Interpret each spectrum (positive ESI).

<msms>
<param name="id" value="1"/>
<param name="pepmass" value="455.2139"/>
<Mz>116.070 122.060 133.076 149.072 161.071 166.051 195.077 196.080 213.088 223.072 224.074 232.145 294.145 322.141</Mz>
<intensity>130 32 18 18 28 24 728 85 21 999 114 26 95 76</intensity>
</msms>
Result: Best ion formula, uncertain: C20H31N4O8+. This ion alone may not settle the call. Observed at 152 s.
Fragment ions: 322.141: C15H20N3O5+ (loss of C5H11NO3); 294.145: C14H20N3O4+ (loss of C6H11NO4); 223.072: C10H11N2O4+; 195.077: C9H11N2O3+; 116.070: C5H10NO2+

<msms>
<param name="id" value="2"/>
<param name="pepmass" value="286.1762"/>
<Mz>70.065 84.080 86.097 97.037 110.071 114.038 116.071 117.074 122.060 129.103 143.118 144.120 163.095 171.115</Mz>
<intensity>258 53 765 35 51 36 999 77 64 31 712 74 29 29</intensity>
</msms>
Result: Tentatively Gly-Ile-Pro, CCC(C)C(NC(=O)CN)C(=O)N1CCCC1C(=O)O or a related isomer (C13H23N3O4, [M+H]+). Likely class: Carboxylic acids and derivatives. Observed at 158 s.
Possible structures for C13H23N3O4 [M+H]+ (probability): 0.41 Gly-Ile-Pro, CCC(C)C(NC(=O)CN)C(=O)N1CCCC1C(=O)O; 0.07 Gly-Leu-Pro, CC(C)CC(NC(=O)CN)C(=O)N1CCCC1C(=O)O; 0.52 none of these
Fragment ions: 143.118: C7H15N2O+ (loss of C6H9NO3); 122.060: C7H8NO+ (loss of C6H16N2O3); 116.071: C5H10NO2+ (loss of C8H14N2O2); 110.071: C5H8N3+ (loss of C8H16O4); 86.097: C5H12N+; 70.065: C4H8N+

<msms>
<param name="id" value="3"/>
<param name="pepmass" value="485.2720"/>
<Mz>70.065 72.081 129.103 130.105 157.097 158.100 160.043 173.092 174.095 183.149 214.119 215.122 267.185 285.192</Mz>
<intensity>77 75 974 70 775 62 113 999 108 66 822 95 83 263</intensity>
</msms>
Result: Ion C21H37N6O7+, likely [M+H]+ of C21H36N6O7; structure open. Likely class: Polypeptides. Observed at 163 s.
Possible structures for C21H36N6O7 [M+H]+ (probability): 0.19 CC(C)C(NC(=O)CN)C(=O)NCC(=O)NC(C(=O)N1CCCC1C(=O)NCC(=O)O)C(C)C (in silico); 0.81 none of these
Fragment ions: 285.192: C13H25N4O3+; 214.119: C9H16N3O3+; 183.149: C10H19N2O+; 173.092: C7H13N2O3+; 157.097: C7H13N2O2+; 129.103: C6H13N2O+; 72.081: C4H10N+; 70.065: C4H8N+

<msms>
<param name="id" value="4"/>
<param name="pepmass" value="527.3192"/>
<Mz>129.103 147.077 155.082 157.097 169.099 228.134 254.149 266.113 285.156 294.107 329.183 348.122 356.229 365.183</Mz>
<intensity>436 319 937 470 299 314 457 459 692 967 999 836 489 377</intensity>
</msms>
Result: Ion C24H43N6O7+, likely [M+H]+ of C24H42N6O7; structure open. Likely class: Polypeptides. This scan alone may not settle the call. Observed at 175 s.
Possible structures for C24H42N6O7 [M+H]+ (probability): 0.20 CC(C)C(N)C(=O)NC(C(=O)N1CCCC1C(=O)NCC(=O)NC(C(=O)NCC(=O)O)C(C)C)C(C)C (in silico); 0.80 none of these
Fragment ions: 365.183: C17H25N4O5+ (loss of C7H18N2O2); 356.229: C16H30N5O4+ (loss of C8H13NO3); 329.183: C14H25N4O5+ (loss of C10H18N2O2); 294.107: C11H14N6O4+•; 285.156: C12H21N4O4+; 266.113: C12H16N3O4+; 228.134: C10H18N3O3+; 157.097: C7H13N2O2+; 155.082: C7H11N2O2+; 147.077: C5H11N2O3+; 129.103: C6H13N2O+

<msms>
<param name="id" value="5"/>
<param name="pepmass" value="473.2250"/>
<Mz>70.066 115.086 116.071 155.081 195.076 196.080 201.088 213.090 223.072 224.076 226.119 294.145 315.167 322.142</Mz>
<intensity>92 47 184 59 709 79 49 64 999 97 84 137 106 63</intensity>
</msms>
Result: Low-mass fragments fit 155.081 C7H11N2O2+, 116.071 C5H10NO2+. Ranked ion formulas (unconfirmed): C20H33N4O9+ (score 0.12, explains 89%). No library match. Observed at 122 s.

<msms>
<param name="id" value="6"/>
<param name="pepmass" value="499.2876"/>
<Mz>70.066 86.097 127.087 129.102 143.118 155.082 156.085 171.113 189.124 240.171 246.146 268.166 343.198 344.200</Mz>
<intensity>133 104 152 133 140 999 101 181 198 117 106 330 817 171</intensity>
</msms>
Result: Ion C22H39N6O7+, likely [M+H]+ of C22H38N6O7; structure open. Likely class: Polypeptides. This scan alone may not settle the call. Observed at 189 s.
Fragment ions: 343.198: C15H27N4O5+ (loss of C7H12N2O2); 268.166: C13H22N3O3+; 246.146: C10H20N3O4+; 240.171: C12H22N3O2+; 189.124: C8H17N2O3+; 171.113: C8H15N2O2+; 155.082: C7H11N2O2+; 143.118: C7H15N2O+; 129.102: C6H13N2O+; 127.087: C6H11N2O+; 86.097: C5H12N+; 70.066: C4H8N+

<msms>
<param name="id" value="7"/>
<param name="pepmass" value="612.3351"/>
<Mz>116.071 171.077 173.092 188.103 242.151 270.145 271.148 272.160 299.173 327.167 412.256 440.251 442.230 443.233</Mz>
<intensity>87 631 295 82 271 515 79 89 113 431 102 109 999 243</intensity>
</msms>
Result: Best ion formula, uncertain: C27H46N7O9+. Observed at 188 s.
Fragment ions: 442.230: C19H32N5O7+ (loss of C8H14N2O2); 440.251: C20H34N5O6+ (loss of C7H12N2O3); 412.256: C19H34N5O5+; 327.167: C14H23N4O5+; 270.145: C12H20N3O4+; 242.151: C11H20N3O3+; 188.103: C7H14N3O3+; 173.092: C7H13N2O3+; 171.077: C7H11N2O3+; 116.071: C5H10NO2+

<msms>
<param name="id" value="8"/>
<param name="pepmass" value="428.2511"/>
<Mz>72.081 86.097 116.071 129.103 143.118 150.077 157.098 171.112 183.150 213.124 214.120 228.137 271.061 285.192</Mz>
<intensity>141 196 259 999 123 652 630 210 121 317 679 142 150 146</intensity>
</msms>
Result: Tentatively CC(C)C(NC(=O)CN)C(=O)NCC(=O)NC(C(=O)N1CCCC1C(=O)O)C(C)C or a related isomer (C19H33N5O6, [M+H]+). Observed at 174 s.
Possible structures for C19H33N5O6 [M+H]+ (probability): 0.59 CC(C)C(NC(=O)CN)C(=O)NCC(=O)NC(C(=O)N1CCCC1C(=O)O)C(C)C; 0.41 none of these
Fragment ions: 285.192: C13H25N4O3+ (loss of C6H9NO3); 214.120: C9H16N3O3+; 213.124: C10H17N2O3+; 183.150: C10H19N2O+; 171.112: C8H15N2O2+; 157.098: C7H13N2O2+; 143.118: C7H15N2O+; 129.103: C6H13N2O+; 116.071: C5H10NO2+; 86.097: C5H12N+; 72.081: C4H10N+

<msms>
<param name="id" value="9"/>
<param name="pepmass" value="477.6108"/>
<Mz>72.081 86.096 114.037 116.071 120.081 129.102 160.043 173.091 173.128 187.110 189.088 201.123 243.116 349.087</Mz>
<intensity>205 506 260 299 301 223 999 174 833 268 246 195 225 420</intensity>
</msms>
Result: Low-mass fragments fit 129.102 C6H13N2O+, 120.081 C8H10N+, 116.071 C5H10NO2+, 86.096 C5H12N+, 72.081 C4H10N+. Often a marker: 120.081 (phenylalanine immonium), 86.096 (leucine or isoleucine immonium); isomers are possible. No formula scored well. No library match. Observed at 185 s.

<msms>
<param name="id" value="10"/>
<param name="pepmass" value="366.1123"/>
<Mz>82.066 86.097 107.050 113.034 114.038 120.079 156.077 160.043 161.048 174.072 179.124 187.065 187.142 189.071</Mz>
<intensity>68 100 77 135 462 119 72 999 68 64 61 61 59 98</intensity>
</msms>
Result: Tentatively Amoxicillin, CC1(C)SC2C(NC(=O)C(N)c3ccc(O)cc3)C(=O)N2C1C(=O)O or a related isomer (C16H19N3O5S, [M+H]+). Observed at 156 s.
Possible structures for C16H19N3O5S [M+H]+ (probability): 0.69 Amoxicillin, CC1(C)SC2C(NC(=O)C(N)c3ccc(O)cc3)C(=O)N2C1C(=O)O; 0.12 amoxicillin diketopiperazine, CC1(C)SC(C2NC(=O)C(c3ccc(O)cc3)NC2=O)NC1C(=O)O; 0.19 none of these
Fragment ions: 189.071: C15H9+ (loss of CH11N3O5S); 160.043: C6H10NO2S+; 156.077: C6H10N3O2+; 114.038: C5H8NS+; 113.034: C4H5N2O2+; 107.050: C7H7O+; 86.097: C5H12N+

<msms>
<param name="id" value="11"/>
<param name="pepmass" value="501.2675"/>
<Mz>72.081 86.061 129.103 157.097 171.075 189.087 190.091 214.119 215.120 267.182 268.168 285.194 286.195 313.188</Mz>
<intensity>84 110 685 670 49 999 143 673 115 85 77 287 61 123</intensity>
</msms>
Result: Ion C21H37N6O8+, likely [M+H]+ of C21H36N6O8; structure open. Observed at 139 s.
Possible structures for C21H36N6O8 [M+H]+ (probability): 0.14 CC(C)C(NC(=O)CN)C(=O)NCC(=O)NC(C(=O)N1CC(O)CC1C(=O)NCC(=O)O)C(C)C (in silico); 0.86 none of these
Fragment ions: 313.188: C14H25N4O4+ (loss of C7H12N2O4); 267.182: C13H23N4O2+; 214.119: C9H16N3O3+; 189.087: C7H13N2O4+; 157.097: C7H13N2O2+; 129.103: C6H13N2O+; 86.061: C4H8NO+; 72.081: C4H10N+

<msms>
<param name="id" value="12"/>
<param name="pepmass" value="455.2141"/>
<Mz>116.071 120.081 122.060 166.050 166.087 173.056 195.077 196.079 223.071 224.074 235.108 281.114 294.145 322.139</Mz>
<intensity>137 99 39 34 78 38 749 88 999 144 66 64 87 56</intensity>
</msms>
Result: Best ion formula, uncertain: C20H31N4O8+. This ion alone may not settle the call. Observed at 139 s.
Fragment ions: 322.139: C15H20N3O5+ (loss of C5H11NO3); 294.145: C14H20N3O4+ (loss of C6H11NO4); 281.114: C13H17N2O5+ (loss of C7H14N2O3); 235.108: C12H15N2O3+; 223.071: C10H11N2O4+; 195.077: C9H11N2O3+; 166.087: C9H12NO2+; 120.081: C8H10N+; 116.071: C5H10NO2+

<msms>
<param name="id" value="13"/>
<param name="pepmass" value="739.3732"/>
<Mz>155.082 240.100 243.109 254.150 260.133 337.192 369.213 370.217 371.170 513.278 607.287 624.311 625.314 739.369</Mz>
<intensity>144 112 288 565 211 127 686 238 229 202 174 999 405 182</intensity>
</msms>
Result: Low-mass fragments fit 155.082 C7H11N2O2+. No formula scored well. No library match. Observed at 164 s.

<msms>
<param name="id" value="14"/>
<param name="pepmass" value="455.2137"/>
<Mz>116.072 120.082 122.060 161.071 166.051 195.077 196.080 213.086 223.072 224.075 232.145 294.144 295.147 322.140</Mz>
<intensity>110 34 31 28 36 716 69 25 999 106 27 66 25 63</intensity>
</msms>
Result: Best ion formula, uncertain: C20H31N4O8+. This ion alone may not settle the call. Observed at 135 s.
Fragment ions: 322.140: C15H20N3O5+ (loss of C5H11NO3); 294.144: C14H20N3O4+ (loss of C6H11NO4); 223.072: C10H11N2O4+; 195.077: C9H11N2O3+; 116.072: C5H10NO2+

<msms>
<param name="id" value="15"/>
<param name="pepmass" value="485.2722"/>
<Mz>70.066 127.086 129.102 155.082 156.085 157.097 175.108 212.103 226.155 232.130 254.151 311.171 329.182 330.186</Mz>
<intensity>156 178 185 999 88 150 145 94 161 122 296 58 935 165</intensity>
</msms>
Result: Ion C21H37N6O7+, likely [M+H]+ of C21H36N6O7; structure open. This scan alone may not settle the call. Observed at 168 s.
Fragment ions: 329.182: C14H25N4O5+ (loss of C7H12N2O2); 311.171: C14H23N4O4+ (loss of C7H14N2O3); 254.151: C12H20N3O3+; 232.130: C9H18N3O4+; 226.155: C11H20N3O2+; 212.103: C9H14N3O3+; 175.108: C7H15N2O3+; 157.097: C7H13N2O2+; 155.082: C7H11N2O2+; 129.102: C6H13N2O+; 127.086: C6H11N2O+; 70.066: C4H8N+

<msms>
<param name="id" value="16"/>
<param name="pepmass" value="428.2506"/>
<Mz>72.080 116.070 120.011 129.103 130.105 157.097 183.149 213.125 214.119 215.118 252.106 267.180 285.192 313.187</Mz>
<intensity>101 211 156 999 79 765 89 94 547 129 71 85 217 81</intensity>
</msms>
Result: Tentatively CC(C)C(NC(=O)CN)C(=O)NCC(=O)NC(C(=O)N1CCCC1C(=O)O)C(C)C or a related isomer (C19H33N5O6, [M+H]+). Likely class: Polypeptides. Observed at 178 s.
Possible structures for C19H33N5O6 [M+H]+ (probability): 0.59 CC(C)C(NC(=O)CN)C(=O)NCC(=O)NC(C(=O)N1CCCC1C(=O)O)C(C)C; 0.41 none of these
Fragment ions: 313.187: C14H25N4O4+ (loss of C5H9NO2); 285.192: C13H25N4O3+ (loss of C6H9NO3); 267.180: C12H27O6+ (loss of C7H7N5); 215.118: C13H15N2O+; 214.119: C9H16N3O3+; 213.125: C10H17N2O3+; 183.149: C10H19N2O+; 157.097: C7H13N2O2+; 129.103: C6H13N2O+; 116.070: C5H10NO2+; 72.080: C4H10N+

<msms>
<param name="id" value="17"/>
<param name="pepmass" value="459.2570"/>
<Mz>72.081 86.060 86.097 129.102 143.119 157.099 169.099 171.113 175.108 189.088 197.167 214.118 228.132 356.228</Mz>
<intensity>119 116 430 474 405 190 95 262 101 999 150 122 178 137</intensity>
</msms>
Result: Low-mass fragments fit 171.113 C8H15N2O2+, 129.102 C6H13N2O+, 86.097 C5H12N+, 86.060 C4H8NO+, 72.081 C4H10N+. Often a marker: 86.097 (leucine or isoleucine immonium); isomers are possible. No formula scored well. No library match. Observed at 162 s.

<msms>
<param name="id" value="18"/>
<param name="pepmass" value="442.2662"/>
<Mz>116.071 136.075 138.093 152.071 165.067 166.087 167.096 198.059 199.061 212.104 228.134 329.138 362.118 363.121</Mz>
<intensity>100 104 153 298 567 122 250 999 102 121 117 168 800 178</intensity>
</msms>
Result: The ion is C20H36N5O6+. This scan alone may not settle the call. Observed at 174 s.

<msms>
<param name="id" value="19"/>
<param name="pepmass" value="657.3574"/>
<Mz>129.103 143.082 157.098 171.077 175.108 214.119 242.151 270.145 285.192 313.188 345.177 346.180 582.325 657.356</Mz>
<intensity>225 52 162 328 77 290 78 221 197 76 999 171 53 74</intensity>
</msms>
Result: Best ion formula, uncertain: C28H49N8O10+. Observed at 186 s.
Fragment ions: 657.356: precursor; 582.325: C26H44N7O8+ (loss of C2H5NO2); 345.177: C14H25N4O6+; 285.192: C13H25N4O3+; 270.145: C12H20N3O4+; 242.151: C11H20N3O3+; 214.119: C9H16N3O3+; 175.108: C7H15N2O3+; 171.077: C7H11N2O3+; 157.098: C7H13N2O2+; 143.082: C6H11N2O2+; 129.103: C6H13N2O+

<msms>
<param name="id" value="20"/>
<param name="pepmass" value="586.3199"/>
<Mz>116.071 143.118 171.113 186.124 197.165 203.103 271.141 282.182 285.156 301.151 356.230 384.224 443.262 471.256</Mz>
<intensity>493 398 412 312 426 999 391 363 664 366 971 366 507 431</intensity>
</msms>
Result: Ion C25H44N7O9+, likely [M+H]+ of C25H43N7O9; structure open. Observed at 183 s.
Fragment ions: 471.256: C20H35N6O7+ (loss of C5H9NO2); 443.262: C19H35N6O6+ (loss of C6H9NO3); 301.151: C12H21N4O5+; 285.156: C12H21N4O4+; 282.182: C14H24N3O3+; 271.141: C11H19N4O4+; 203.103: C8H15N2O4+; 197.165: C11H21N2O+; 186.124: C8H16N3O2+; 171.113: C8H15N2O2+; 143.118: C7H15N2O+; 116.071: C5H10NO2+

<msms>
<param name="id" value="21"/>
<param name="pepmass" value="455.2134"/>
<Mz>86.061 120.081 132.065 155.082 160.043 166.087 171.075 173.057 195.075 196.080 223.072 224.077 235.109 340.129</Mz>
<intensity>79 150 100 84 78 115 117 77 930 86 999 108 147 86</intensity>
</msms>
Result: Best ion formula, uncertain: C20H31N4O8+. This spectrum alone may not be enough to confirm it. Observed at 133 s.
Fragment ions: 340.129: C18H18N3O4+ (loss of C2H13NO4); 223.072: C10H11N2O4+; 166.087: C9H12NO2+; 155.082: C7H11N2O2+; 132.065: C5H10NO3+; 120.081: C8H10N+; 86.061: C4H8NO+

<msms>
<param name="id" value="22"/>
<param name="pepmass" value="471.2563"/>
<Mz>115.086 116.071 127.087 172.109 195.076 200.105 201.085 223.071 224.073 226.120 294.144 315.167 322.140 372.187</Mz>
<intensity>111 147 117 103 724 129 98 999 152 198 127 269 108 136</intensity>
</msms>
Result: Best ion formula, uncertain: C20H35N6O7+. This spectrum alone may not be enough to confirm it. Observed at 118 s.
Fragment ions: 322.140: C15H20N3O5+ (loss of C5H15N3O2); 315.167: C13H23N4O5+ (loss of C7H12N2O2); 226.120: C10H16N3O3+; 223.071: C10H11N2O4+; 195.076: C9H11N2O3+; 172.109: C7H14N3O2+; 127.087: C6H11N2O+; 116.071: C5H10NO2+; 115.086: C5H11N2O+

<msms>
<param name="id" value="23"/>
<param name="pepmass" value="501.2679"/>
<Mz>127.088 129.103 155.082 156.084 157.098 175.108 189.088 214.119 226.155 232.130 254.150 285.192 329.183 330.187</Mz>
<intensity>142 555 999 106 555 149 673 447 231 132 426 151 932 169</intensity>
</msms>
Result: Best ion formula, uncertain: C21H37N6O8+. This spectrum alone may not be enough to confirm it. Observed at 144 s.
Fragment ions: 329.183: C14H25N4O5+ (loss of C7H12N2O3); 285.192: C13H25N4O3+; 254.150: C12H20N3O3+; 232.130: C9H18N3O4+; 226.155: C11H20N3O2+; 214.119: C9H16N3O3+; 189.088: C7H13N2O4+; 175.108: C7H15N2O3+; 157.098: C7H13N2O2+; 155.082: C7H11N2O2+; 129.103: C6H13N2O+; 127.088: C6H11N2O+

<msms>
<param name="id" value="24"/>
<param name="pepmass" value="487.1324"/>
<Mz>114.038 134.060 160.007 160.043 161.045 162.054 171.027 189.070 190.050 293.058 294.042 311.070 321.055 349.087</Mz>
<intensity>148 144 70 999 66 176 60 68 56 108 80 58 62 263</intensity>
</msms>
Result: Best ion formula, uncertain: C19H27N4O7S2+. Observed at 152 s.
Fragment ions: 349.087: C16H17N2O5S+ (loss of C3H10N2O2S); 311.070: C13H15N2O5S+ (loss of C6H12N2O2S); 294.042: C17H12NS2+ (loss of C2H15N3O7); 293.058: C10H15NO7S+•; 190.050: C10H8NO3+; 171.027: C11H7S+; 160.043: C6H10NO2S+; 160.007: C5H6NO3S+; 134.060: C8H8NO+; 114.038: C5H8NS+

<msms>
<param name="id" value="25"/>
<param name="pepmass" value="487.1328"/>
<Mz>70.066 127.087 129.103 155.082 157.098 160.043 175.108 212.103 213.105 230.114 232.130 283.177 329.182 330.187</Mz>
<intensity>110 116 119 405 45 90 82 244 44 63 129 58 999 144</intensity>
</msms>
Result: Low-mass fragments fit 155.082 C7H11N2O2+, 129.103 C6H13N2O+, 127.087 C6H11N2O+, 70.066 C4H8N+. No formula scored well. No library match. Observed at 166 s.

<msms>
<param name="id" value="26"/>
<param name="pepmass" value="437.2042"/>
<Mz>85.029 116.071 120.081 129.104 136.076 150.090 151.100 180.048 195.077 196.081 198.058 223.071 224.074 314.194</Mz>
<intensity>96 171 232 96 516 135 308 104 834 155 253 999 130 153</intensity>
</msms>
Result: Low-mass fragments fit 136.076 C8H10NO+, 120.081 C8H10N+, 116.071 C5H10NO2+, 85.029 C4H5O2+. Often a marker: 136.076 (tyrosine immonium), 120.081 (phenylalanine immonium); isomers are possible. No formula scored well. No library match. Observed at 168 s.

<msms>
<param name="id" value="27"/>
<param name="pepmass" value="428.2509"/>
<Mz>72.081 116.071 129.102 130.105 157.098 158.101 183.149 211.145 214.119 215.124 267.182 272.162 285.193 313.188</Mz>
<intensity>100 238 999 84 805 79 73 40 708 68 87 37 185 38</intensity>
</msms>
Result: Tentatively CC(C)C(NC(=O)CN)C(=O)NCC(=O)NC(C(=O)N1CCCC1C(=O)O)C(C)C or a related isomer (C19H33N5O6, [M+H]+). Observed at 177 s.
Possible structures for C19H33N5O6 [M+H]+ (probability): 0.61 CC(C)C(NC(=O)CN)C(=O)NCC(=O)NC(C(=O)N1CCCC1C(=O)O)C(C)C; 0.39 none of these
Fragment ions: 285.193: C13H25N4O3+ (loss of C6H9NO3); 267.182: C13H23N4O2+ (loss of C6H11NO4); 214.119: C9H16N3O3+; 211.145: C11H19N2O2+; 183.149: C10H19N2O+; 157.098: C7H13N2O2+; 129.102: C6H13N2O+; 116.071: C5H10NO2+; 72.081: C4H10N+

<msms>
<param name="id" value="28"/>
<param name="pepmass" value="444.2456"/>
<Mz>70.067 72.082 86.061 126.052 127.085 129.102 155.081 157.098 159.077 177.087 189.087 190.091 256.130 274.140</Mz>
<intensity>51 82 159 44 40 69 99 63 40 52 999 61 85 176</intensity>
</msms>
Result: Best ion formula, uncertain: C19H34N5O7+. Observed at 129 s.
Fragment ions: 274.140: C11H20N3O5+ (loss of C8H14N2O2); 256.130: C11H18N3O4+ (loss of C8H16N2O3); 189.087: C7H13N2O4+; 177.087: C6H13N2O4+; 157.098: C7H13N2O2+; 155.081: C7H11N2O2+; 129.102: C6H13N2O+; 86.061: C4H8NO+; 72.082: C4H10N+

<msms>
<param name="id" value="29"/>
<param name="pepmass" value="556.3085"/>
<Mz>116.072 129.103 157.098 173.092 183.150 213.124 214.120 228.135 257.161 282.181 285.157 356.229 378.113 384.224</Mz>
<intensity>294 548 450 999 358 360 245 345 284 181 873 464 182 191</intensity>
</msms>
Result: Low-mass fragments fit 173.092 C7H13N2O3+, 157.098 C7H13N2O2+, 129.103 C6H13N2O+. No formula scored well. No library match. Observed at 175 s.

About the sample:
Sample origin: Acinonyx jubatus
Mass spectrometer: maXis
Study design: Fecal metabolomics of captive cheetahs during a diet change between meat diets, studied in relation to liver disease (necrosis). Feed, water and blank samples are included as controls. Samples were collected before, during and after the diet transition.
Sample: method: C18 positive ESI maXis; treatment: original diet (Special Beef); material: feces; health: healthy
Study: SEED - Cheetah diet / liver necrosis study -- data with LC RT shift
